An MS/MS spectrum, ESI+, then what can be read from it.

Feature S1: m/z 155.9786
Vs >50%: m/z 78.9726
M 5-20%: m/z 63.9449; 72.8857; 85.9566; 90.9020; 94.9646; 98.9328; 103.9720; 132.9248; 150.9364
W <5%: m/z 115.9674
Reads as inorganic or metal-containing ion. (p = 0.80). Elutes at 2.9 min.

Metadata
Mass spectrometer: impact HD
Run type: pooled QC
Title: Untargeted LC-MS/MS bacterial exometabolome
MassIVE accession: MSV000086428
